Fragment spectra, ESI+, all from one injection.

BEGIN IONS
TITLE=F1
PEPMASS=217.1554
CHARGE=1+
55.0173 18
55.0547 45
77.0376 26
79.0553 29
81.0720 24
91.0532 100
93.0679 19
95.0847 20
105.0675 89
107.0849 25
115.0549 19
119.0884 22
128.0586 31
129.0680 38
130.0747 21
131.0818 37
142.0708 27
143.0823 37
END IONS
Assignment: The ion is C15H21O+. Much of the strong signal is not assigned to this ion. Retention time: 14.1 min.

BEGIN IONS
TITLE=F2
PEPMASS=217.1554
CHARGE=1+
55.0197 17
55.0546 52 C4H7+
67.0564 19
77.0377 61 C6H5+
79.0531 53 C6H7+
81.0678 23
91.0540 100 C7H7+
92.0572 17
93.0699 64 C7H9+
105.0677 77
115.0530 30 C9H7+
117.0680 26 C9H9+
119.0852 26 C9H11+ loss of C6H10O
128.0598 21
129.0766 21
131.0839 51
141.0633 20
142.0731 19
END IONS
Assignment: The ion is C15H21O+. This scan alone may not settle the call. Confidence 0.98. Retention time: 14.1 min.

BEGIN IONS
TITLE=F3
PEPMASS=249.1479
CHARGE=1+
81.0712 37
93.0702 39 C7H9+
105.0700 68 C8H9+
107.0849 47 C8H11+
109.0647 39 C7H9O+
119.0868 57
131.0833 49
133.1002 53
143.0838 50 C11H11+
145.0992 89
147.1142 43
157.0986 63
159.1157 81 C12H15+ loss of C3H6O3
173.1012 55
177.0896 53 C11H13O2+ loss of C4H8O
185.1286 100
213.1250 53 C15H17O+ loss of 2 H2O
231.1368 94 C15H19O2+ loss of H2O
END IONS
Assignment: C15H21O3+; most likely C15H20O3 as [M+H]+. No structure assigned. Confidence 0.95. Retention time: 14.1 min.
Chance of each structure for C15H20O3 [M+H]+: parthenolide, C=C1C(=O)OC2C1CCC(C)=CCCC1(C)OC21 (12%); CC1=C2CC3C(C)C(=O)CCC3(C)CC2OC1=O (5%); none of these (83%)

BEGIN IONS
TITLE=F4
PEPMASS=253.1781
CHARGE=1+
71.0491 62 C4H7O+
81.0717 98
85.0635 57 C5H9O+
93.0686 93 C7H9+
95.0849 79 C7H11+
105.0696 74 C8H9+
107.0868 92
109.1012 69 C8H13+
119.0862 90 C9H11+
121.1005 57
133.1035 100
135.1133 63
145.1030 55
159.1166 79 C12H15+ loss of C3H10O3
161.0935 51
163.1091 65
179.1063 47 C11H15O2+ loss of C4H10O
191.1407 59 C13H19O+ loss of C2H6O2
END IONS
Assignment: The ion is C15H25O3+. Confidence 1.00. Retention time: 14.2 min.

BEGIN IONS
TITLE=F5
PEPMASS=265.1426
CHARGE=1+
93.0697 33 C7H9+
95.0839 37 C7H11+
105.0685 45 C8H9+
107.0847 50 C8H11+
119.0854 49 C9H11+
121.0631 32 C8H9O+
121.0993 82
131.0836 63
143.0817 33
145.0999 71
159.0789 32 C11H11O+
159.1150 44 C12H15+
161.0576 33 C10H9O2+
173.1288 100
187.0752 32 C12H11O2+ loss of C3H10O2
201.1254 83 C14H17O+ loss of CH2O2 + H2O
229.1224 88 C15H17O2+ loss of 2 H2O
231.1363 61
END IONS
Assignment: C15H21O4+; most likely C15H20O4 as [M+H]+. No structure assigned. Confidence 0.86. Retention time: 14.4 min.
Chance of each structure for C15H20O4 [M+H]+: C=C1C(=O)OCC1CC=C(C)CC1CC(C)C(=O)O1 (10%); none of these (90%)

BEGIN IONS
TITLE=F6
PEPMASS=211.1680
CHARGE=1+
55.0549 26 C4H7+
67.0545 36 C5H7+
69.0332 13 C4H5O+
69.0699 15 C5H9+
81.0698 38 C6H9+
83.0853 12 C6H11+
93.0697 18 C7H9+
95.0848 41 C7H11+
107.0851 31 C8H11+
109.0636 13 C7H9O+
109.1002 100 C8H13+
119.0833 17
123.0793 16 C8H11O+ loss of C5H12O
123.1145 13
133.1016 12
135.1155 36 C10H15+ loss of C3H8O2
137.0952 13 C9H13O+ loss of C4H10O
151.1107 15 C10H15O+ loss of C3H8O
END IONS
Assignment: C13H23O2+; most likely C13H22O2 as [M+H]+. No structure assigned. Confidence 0.82. Retention time: 14.4 min.

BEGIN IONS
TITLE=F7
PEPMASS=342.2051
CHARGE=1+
107.0818 3
109.0989 8
135.1129 3
145.0997 3
153.1253 8 C10H17O+
212.1409 2 C15H18N+
226.1172 2
227.1281 11
228.1364 9 C15H18NO+
241.1445 9
252.1702 3
268.1678 15 C18H22NO+ loss of C3H6O2
296.1632 43 C19H22NO2+ loss of C2H6O
297.1639 8
313.1652 30
314.1732 37 C19H24NO3+ loss of C2H4
315.1751 11
342.2040 100 C21H28NO3+ precursor
END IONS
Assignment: Tentative composition C21H28NO3+. Confidence 0.86. Retention time: 14.8 min.

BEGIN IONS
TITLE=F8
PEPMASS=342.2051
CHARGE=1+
105.0706 7 C8H9+
109.1007 21 C8H13+
198.1279 8 C14H16N+
212.1399 22
226.1251 20
227.1289 68
228.1355 57 C15H18NO+
229.1391 9
241.1449 44
242.1451 8
252.1709 11
268.1673 74 C18H22NO+ loss of C3H6O2
269.1689 10
296.1630 100 C19H22NO2+ loss of C2H6O
297.1673 18
313.1650 41
314.1759 43 C19H24NO3+ loss of C2H4
342.2048 14 C21H28NO3+ precursor
END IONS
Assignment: Tentative composition C21H28NO3+. This scan alone may not settle the call. Confidence 0.84. Retention time: 14.8 min.

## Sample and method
Organism: Sarcandra hainanensis
Mass spectrometer: 6520B Q-TOF LC/MS
Run details: material: plant extract
Data set: UPLC-MS/MS data of Sarcandra hainanensis extract
